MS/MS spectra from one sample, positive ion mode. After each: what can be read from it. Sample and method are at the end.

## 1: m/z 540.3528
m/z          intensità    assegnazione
72.0806      4
98.0961      6            C6H12N+
113.0593     5            C6H9O2+
116.0702     13           C5H10NO2+
116.1065     18           C6H14NO+
123.0801     10           C8H11O+
137.0955     3
153.0905     3
158.1172     100          C8H16NO2+
159.1159     3
233.1539     7
289.1784     4            C18H25O3+
298.1917     7
522.3052     8
527.9979     4
Assignment: C29H50NO8+; most likely C29H49NO8 as [M+H]+. No structure assigned. (p = 0.84). Elutes at 6.3 min.
Candidates, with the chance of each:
- Erythralosamine, CCC1OC(=O)C(C)C(O)C(C)C(OC2OC(C)CC(N(C)C)C2O)C2(C)CC(C)C3(OC1(C)C=C3C)O2 as [M+H]+ (0.17)
- CCC1OC(=O)C(C)C(=O)C(C)C(OC2OC(C)CC(N(C)C)C2O)C(C)CC(C)C(=O)C(C)=CC1(C)O as [M+H]+ (0.12)
- CCC(O)C(C)(O)C1OC(=O)C(C)C(O)C(C)C(OC2OC(C)CC(N(C)C)C2O)C2(C)CC(C)=C(O2)C1C as [M+H-H2O]+ (0.07)
- something else (0.64)

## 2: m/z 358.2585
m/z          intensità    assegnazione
60.0804      3            C3H10N+
67.0538      1
81.0694      11           C6H9+
85.0279      4            C4H5O2+
95.0850      10           C7H11+
137.1320     40           C10H17+
138.1353     4
144.1013     3            C7H14NO2+
145.0490     5            C6H9O4+
155.1425     31           C10H19O+
156.1459     3
179.1427     1
215.1630     1
299.1844     11           C16H27O5+ (loss of C3H9N)
300.1880     2
358.2577     100          C19H36NO5+ precursor
Assignment: Tentative composition C19H36NO5+. (p = 0.64). Elutes at 6.7 min.

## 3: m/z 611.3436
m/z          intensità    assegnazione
150.0908     17           C9H12NO+
168.1014     100          C9H14NO2+
229.2028     3
233.1633     4
275.1746     44           C16H23N2O2+
293.1852     72           C16H25N2O3+
326.2205     2
350.2172     3
354.2151     4
368.2315     26           C22H30N3O2+
408.2225     4
450.2320     4
493.3157     10
533.3119     2
593.3219     3
Assignment: C33H47N4O7+; most likely C33H46N4O7 as [M+H]+. No structure assigned. A better scan would help confirm this. (p = 0.85). Elutes at 6.7 min.

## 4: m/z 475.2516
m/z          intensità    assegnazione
331.2076     4            C15H32NaO6+
403.2289     63           C18H36NaO8+ (loss of C3H4O2)
404.2321     7
440.2794     1
475.2486     100          C21H40NaO10+ precursor
Assignment: Tentative composition C21H40NaO10+. (p = 0.56). Elutes at 6.9 min.
Candidates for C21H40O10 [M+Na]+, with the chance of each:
- CCCCCC(=O)OCCOCCOCCOCCOCCOCCOCCC(=O)O (0.10)
- C=CC(=O)OCCOCCOCCOCCOCCOCCOCCOCCOCC (0.04)
- something else (0.86)

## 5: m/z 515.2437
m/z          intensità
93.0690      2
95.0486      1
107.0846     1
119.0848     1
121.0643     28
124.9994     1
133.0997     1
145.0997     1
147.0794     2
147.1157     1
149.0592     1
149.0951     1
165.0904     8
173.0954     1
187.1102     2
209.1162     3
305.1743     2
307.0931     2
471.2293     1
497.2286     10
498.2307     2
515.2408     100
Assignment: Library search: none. No formula scored well. Fragments with one fitting formula: 165.0904 C10H13O2+, 121.0643 C8H9O+. Elutes at 6.9 min.

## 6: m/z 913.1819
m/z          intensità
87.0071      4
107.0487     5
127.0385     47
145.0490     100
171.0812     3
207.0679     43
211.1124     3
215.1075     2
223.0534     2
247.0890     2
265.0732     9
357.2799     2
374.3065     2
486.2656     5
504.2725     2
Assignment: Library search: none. No formula scored well. Fragments with one fitting formula: 145.0490 C6H9O4+, 127.0385 C6H7O3+, 107.0487 C7H7O+. Elutes at 7.0 min.

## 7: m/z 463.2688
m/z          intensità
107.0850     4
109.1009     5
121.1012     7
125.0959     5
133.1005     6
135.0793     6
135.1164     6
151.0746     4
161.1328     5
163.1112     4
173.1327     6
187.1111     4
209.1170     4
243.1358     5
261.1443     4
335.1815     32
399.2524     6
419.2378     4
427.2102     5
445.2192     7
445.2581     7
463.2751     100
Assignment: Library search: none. No formula scored well. Losses from the precursor: CH2O2 + H2O to 399.2524. Fragments with one fitting formula: 163.1112 C11H15O+, 135.1164 C10H15+, 133.1005 C10H13+, 125.0959 C8H13O+, 121.1012 C9H13+, 109.1009 C8H13+, 107.0850 C8H11+. Elutes at 7.2 min.

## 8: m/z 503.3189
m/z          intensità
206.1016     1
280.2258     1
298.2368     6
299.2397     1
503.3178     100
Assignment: Tentative composition C24H48NaO9+. Another ion of the same compound would help confirm this. Elutes at 7.4 min.

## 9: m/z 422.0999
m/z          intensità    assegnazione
286.0256     69           C15H9ClNO3+
318.0516     36           C16H13ClNO4+
346.0837     4
354.2403     4
376.0571     9            C18H15ClNO6+ (loss of C2H6O)
390.2181     100
422.1009     8            C20H21ClNO7+ precursor
Assignment: Likely O-Des[2-aminoethyl]-O-carboxymethyl dehydroamlodipine, CCOC(=O)c1c(COCC(=O)O)nc(C)c(C(=O)OC)c1-c1ccccc1Cl (C20H20ClNO7, [M+H]+). (p = 0.82). Elutes at 7.4 min.
Candidates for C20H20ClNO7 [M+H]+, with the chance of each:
- O-Des[2-aminoethyl]-O-carboxymethyl dehydroamlodipine, CCOC(=O)c1c(COCC(=O)O)nc(C)c(C(=O)OC)c1-c1ccccc1Cl (0.82)
- something else (0.18)

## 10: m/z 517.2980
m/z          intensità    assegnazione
89.0592      1
445.2757     31           C21H42NaO8+ (loss of C3H4O2)
446.2790     4
517.2968     100          C24H46NaO10+ precursor
Assignment: C24H46NaO10+; most likely C24H46O10 as [M+Na]+. No structure assigned. (p = 0.75). Elutes at 7.4 min.
Candidates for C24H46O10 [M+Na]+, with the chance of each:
- CCCCCCCCC(=O)OCCOCCOCCOCCOCCOCCOCCC(=O)O (0.10)
- something else (0.90)

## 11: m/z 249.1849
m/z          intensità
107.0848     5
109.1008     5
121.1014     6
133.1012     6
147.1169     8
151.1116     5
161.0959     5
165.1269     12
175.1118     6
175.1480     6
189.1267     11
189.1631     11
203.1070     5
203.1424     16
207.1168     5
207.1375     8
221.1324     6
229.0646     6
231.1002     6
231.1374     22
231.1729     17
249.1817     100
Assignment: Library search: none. No formula scored well. Losses from the precursor: H2O to 231.1729, C3H6 to 207.1375, C2H6O to 203.1424, C2H4O2 to 189.1631. Fragments with one fitting formula: 165.1269 C11H17O+, 151.1116 C10H15O+, 133.1012 C10H13+, 109.1008 C8H13+, 107.0848 C8H11+. Elutes at 7.5 min.

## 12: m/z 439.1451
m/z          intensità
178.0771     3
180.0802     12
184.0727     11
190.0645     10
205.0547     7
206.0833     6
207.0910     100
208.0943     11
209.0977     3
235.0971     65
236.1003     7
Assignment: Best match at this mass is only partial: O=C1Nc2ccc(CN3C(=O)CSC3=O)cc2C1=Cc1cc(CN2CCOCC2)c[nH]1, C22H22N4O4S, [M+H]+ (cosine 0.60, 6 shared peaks). No formula scored well. Elutes at 7.5 min.

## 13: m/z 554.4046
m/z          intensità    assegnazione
156.1014     18           C8H14NO2+
238.1793     6            C14H24NO2+
266.2104     4            C16H28NO2+
284.2208     9            C16H30NO3+
285.2248     3
294.2055     9            C17H28NO3+
312.2159     41           C17H30NO4+
313.2192     14
324.2518     3            C19H34NO3+
444.3455     7            C28H46NO3+
445.3489     5
462.3560     12           C28H48NO4+ (loss of C3H8O3)
463.3596     8
480.3668     13           C28H50NO5+ (loss of C3H6O2)
481.3701     9
500.3714     7            C31H50NO4+ (loss of 3 H2O)
501.3749     6
518.3821     29           C31H52NO5+ (loss of 2 H2O)
519.3849     27
536.3926     47           C31H54NO6+ (loss of H2O)
537.3959     43
554.4032     100          C31H56NO7+ precursor
Assignment: Tentative composition C31H56NO7+. (p = 0.81). Elutes at 7.6 min.

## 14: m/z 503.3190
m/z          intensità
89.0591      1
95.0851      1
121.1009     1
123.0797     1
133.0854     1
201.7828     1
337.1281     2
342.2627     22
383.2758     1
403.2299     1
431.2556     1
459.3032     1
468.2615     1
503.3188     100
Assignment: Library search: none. No formula scored well. Elutes at 7.8 min.

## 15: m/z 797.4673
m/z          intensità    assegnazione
95.0849      18           C7H11+
109.1003     19           C8H13+
135.1162     21           C10H15+
141.0177     100          C6H5O4+
145.0493     18           C6H9O4+
149.1316     19           C11H17+
161.1324     18           C12H17+
163.0596     18           C6H11O5+
163.1476     21           C12H19+
177.1632     22           C13H21+
189.1633     20           C14H21+
201.1630     20           C15H21+
203.1783     52           C15H23+
215.1785     24           C16H23+
217.1942     33           C16H25+
219.1740     21           C15H23O+
221.1888     23           C15H25O+
229.1945     20           C17H25+
247.2042     22           C17H27O+
405.3504     19           C30H45+
423.3609     82           C30H47O+
441.3706     35           C30H49O2+
Assignment: Tentatively Soyasaponin III, CC1(C)CC(O)C2(C)CCC3(C)C(=CCC4C5(C)CCC(OC6OC(C(=O)O)C(O)C(O)C6OC6OC(CO)C(O)C(O)C6O)C(C)(CO)C5CCC43C)C2C1 or a related isomer (C42H68O14, [M+H]+). (p = 0.52). Elutes at 7.9 min.
Candidates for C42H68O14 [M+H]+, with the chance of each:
- Soyasaponin III, CC1(C)CC(O)C2(C)CCC3(C)C(=CCC4C5(C)CCC(OC6OC(C(=O)O)C(O)C(O)C6OC6OC(CO)C(O)C(O)C6O)C(C)(CO)C5CCC43C)C2C1 (0.29)
- something else (0.71)

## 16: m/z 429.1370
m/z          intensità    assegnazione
213.0731     11           C8H14NaO5+
214.0763     1
257.0630     10           C9H14NaO7+
258.0661     1
297.0944     1            C12H18NaO7+
327.1046     7            C13H20NaO8+
328.1072     1
385.1465     4            C16H26NaO9+ (loss of CO2)
429.1362     100          C17H26NaO11+ precursor
Assignment: C17H26NaO11+; most likely C17H26O11 as [M+Na]+. No structure assigned. (p = 0.74). Elutes at 7.9 min.

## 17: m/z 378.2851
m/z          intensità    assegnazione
129.0539     2
142.0855     2
160.0962     6            C7H14NO3+
178.1067     51           C7H16NO4+
196.1172     57           C7H18NO5+
342.2627     6            C19H36NO4+ (loss of 2 H2O)
360.2732     100          C19H38NO5+ (loss of H2O)
378.2837     17           C19H40NO6+ precursor
Assignment: Tentatively CCCCCCCCCCCC(=O)N(C)CC(O)C(O)C(O)C(O)CO or a related isomer (C19H39NO6, [M+H]+). (p = 0.50). Elutes at 8.0 min.
Candidates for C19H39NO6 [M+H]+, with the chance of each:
- CCCCCCCCCCCC(=O)N(C)CC(O)C(O)C(O)C(O)CO (0.41)
- something else (0.59)

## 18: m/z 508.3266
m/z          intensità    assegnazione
86.0960      3
104.1066     100          C5H14NO+
105.1098     5
132.1016     36           C6H14NO2+
178.1070     9            C7H16NO4+
508.3260     95           C28H46NO7+ precursor
Assignment: [M+H]+ of C28H45NO7; probably CCC=CCC=CCC=CCC=CCC=CCC(=O)OCC(O)COC(OCC[N+](C)(C)C)C(=O)[O-] or a near isomer. (p = 0.71). Elutes at 8.4 min.
Candidates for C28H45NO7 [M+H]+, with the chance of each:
- CCC=CCC=CCC=CCC=CCC=CCC(=O)OCC(O)COC(OCC[N+](C)(C)C)C(=O)[O-] (0.71)
- something else (0.29)

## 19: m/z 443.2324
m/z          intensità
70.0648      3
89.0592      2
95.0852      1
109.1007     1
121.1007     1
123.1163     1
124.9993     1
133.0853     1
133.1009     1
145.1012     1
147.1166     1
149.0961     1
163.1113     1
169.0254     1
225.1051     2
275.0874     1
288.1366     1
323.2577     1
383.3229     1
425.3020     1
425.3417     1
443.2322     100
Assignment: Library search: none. No formula scored well. Fragments with one fitting formula: 163.1113 C11H15O+, 147.1166 C11H15+, 133.1009 C10H13+, 133.0853 C6H13O3+, 123.1163 C9H15+, 121.1007 C9H13+, 109.1007 C8H13+, 95.0852 C7H11+, 89.0592 C4H9O2+, 70.0648 C4H8N+. Elutes at 8.4 min.

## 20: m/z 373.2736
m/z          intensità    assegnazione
119.0851     5            C9H11+
145.1011     4            C11H13+
199.1479     5            C15H19+
205.0503     26
213.1635     5            C16H21+
225.1637     5            C17H21+
227.1788     6            C17H23+
229.1584     5            C16H21O+
245.1532     4            C16H21O2+
247.1688     5            C16H23O2+
254.2475     100
255.1740     18           C18H23O+
255.2509     11
261.1845     7            C17H25O2+
295.2052     4            C21H27O+ (loss of C3H10O2)
297.2204     5            C21H29O+ (loss of C3H8O2)
319.2415     20           C24H31+ (loss of 3 H2O)
337.2521     44           C24H33O+ (loss of 2 H2O)
338.2554     5
355.2626     95           C24H35O2+ (loss of H2O)
356.2655     13
373.2736     40           C24H37O3+ precursor
Assignment: Tentative composition C24H37O3+. (p = 0.77). Elutes at 8.4 min.

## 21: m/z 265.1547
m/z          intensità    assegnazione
95.0850      1
109.1011     1            C8H13+
111.0801     1            C7H11O+
149.0957     1            C10H13O+
149.1322     1
191.1788     1
201.1637     1
204.1379     16           C13H18NO+ (loss of CH3NO2)
205.1208     1            C13H17O2+ (loss of CH4N2O)
205.1580     1
209.1311     1
215.1172     1            C13H15N2O+ (loss of CH6O2)
219.1600     7
223.1478     1
223.1693     1
232.1210     2
237.1269     1
247.1283     1
247.1681     3
247.2036     1
249.1229     6            C13H17N2O3+ (loss of CH4)
265.1548     100          C14H21N2O3+ precursor
Assignment: Tentative composition C14H21N2O3+. (p = 0.63). Elutes at 8.5 min.

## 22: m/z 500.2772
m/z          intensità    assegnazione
57.0697      7            C4H9+
71.0852      28           C5H11+
86.0959      8            C5H12N+
89.0593      100
95.0845      4            C7H11+
107.0698     9            C4H11O3+
107.0850     3
113.1319     6            C8H17+
117.0902     7            C6H13O2+
119.0847     6            C9H11+
123.9679     3
129.0535     5            C6H9O3+
130.0856     5            C6H12NO2+
133.0855     89
157.1575     5            C10H21O+
177.1118     18
201.1840     8            C12H25O2+
262.0503     3
283.1701     3
359.2571     19           C23H35O3+
372.3420     6
441.2361     6
Assignment: Tentative composition C25H43NO7P+. A better scan would help confirm this. (p = 0.80). Elutes at 8.6 min.

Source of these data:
Source given for the study: environmental samples
MS platform: LTQ Orbitrap Elite
Study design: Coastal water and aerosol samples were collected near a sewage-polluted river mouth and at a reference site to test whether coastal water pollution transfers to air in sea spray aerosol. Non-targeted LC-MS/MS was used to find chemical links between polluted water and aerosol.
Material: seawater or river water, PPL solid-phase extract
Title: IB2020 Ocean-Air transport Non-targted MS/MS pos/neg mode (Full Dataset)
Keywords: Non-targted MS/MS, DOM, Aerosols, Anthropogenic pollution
